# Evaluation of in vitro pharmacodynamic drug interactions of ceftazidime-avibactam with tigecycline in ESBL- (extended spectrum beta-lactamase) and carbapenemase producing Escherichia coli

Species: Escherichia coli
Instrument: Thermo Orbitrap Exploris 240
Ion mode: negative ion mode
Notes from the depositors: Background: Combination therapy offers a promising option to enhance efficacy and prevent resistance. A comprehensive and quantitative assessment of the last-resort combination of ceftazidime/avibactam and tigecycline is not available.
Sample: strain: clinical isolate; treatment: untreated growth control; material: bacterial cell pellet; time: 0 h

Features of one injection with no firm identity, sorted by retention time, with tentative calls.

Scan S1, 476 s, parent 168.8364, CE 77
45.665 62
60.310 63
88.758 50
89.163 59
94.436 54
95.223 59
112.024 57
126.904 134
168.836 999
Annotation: Reads as inorganic or metal-containing ion. A better scan would help confirm this. Estimated probability 0.75.

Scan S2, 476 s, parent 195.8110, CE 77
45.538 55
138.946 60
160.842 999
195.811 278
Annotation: Reads as inorganic or metal-containing ion. A better scan would help confirm this. Estimated probability 0.78.

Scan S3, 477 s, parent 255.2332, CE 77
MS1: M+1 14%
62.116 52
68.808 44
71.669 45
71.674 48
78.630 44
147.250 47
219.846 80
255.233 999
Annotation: Composition C16H31O2-; not identified further. A better scan would help confirm this.

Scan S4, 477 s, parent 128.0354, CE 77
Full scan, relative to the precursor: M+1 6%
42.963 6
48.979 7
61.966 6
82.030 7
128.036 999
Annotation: Composition C5H6NO3-; not identified further.

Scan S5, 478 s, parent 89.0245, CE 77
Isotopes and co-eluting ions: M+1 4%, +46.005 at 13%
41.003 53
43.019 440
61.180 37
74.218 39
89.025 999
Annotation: Composition C3H5O3-; not identified further. Estimated probability 1.00.
Assigned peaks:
  41.003 = C2HO- (loss of CH4O2)
  43.019 = C2H3O- (loss of CH2O2)
  89.025 = precursor

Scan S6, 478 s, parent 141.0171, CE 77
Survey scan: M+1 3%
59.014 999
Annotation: Tentative composition C4H6NaO4-. This ion alone may not settle the call. Estimated probability 0.85.
Assigned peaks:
  59.014 = C2H3O2- (loss of C2H3NaO2)

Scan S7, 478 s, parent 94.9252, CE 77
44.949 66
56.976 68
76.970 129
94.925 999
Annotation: Reads as inorganic or metal-containing ion. A better scan would help confirm this. Estimated probability 0.78.

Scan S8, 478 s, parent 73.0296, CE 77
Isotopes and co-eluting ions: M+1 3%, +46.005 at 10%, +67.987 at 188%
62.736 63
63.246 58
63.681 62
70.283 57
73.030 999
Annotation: Tentative composition C3H5O2-. A better scan would help confirm this.

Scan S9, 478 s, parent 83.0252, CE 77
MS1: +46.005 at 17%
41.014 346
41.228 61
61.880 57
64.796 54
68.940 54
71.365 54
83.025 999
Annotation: Likely formula C3H4N2O ([M-H]-, ion C3H3N2O-). A better scan would help confirm this. Estimated probability 0.74.
Candidates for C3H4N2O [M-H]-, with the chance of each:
  1,3-Dihydroimidazol-2-one, O=c1[nH]cc[nH]1, p=26%
  Cyanoacetamide, N#CCC(N)=O, p=4%
  other, p=70%

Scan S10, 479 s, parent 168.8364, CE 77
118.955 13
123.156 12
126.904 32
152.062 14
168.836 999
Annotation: Reads as inorganic or metal-containing ion. A better scan would help confirm this. Estimated probability 0.75.

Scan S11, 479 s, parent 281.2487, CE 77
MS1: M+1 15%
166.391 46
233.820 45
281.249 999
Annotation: Composition C18H33O2-; not identified further. A better scan would help confirm this.

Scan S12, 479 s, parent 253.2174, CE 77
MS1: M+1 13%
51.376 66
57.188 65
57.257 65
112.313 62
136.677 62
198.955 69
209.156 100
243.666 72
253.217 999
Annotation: Composition C16H29O2-; not identified further. A better scan would help confirm this.

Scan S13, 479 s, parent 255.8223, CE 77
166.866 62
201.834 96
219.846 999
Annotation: Reads as inorganic or metal-containing ion. Estimated probability 0.80.

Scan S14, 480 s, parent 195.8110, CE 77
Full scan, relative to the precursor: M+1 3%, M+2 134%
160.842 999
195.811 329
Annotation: Reads as inorganic or metal-containing ion. A better scan would help confirm this. Estimated probability 0.75.

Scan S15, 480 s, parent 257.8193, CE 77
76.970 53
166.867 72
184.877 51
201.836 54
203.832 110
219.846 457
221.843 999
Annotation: Reads as inorganic or metal-containing ion. Estimated probability 0.80.

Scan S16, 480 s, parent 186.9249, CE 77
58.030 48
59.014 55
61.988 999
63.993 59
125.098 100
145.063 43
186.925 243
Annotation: No confident formula. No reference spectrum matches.
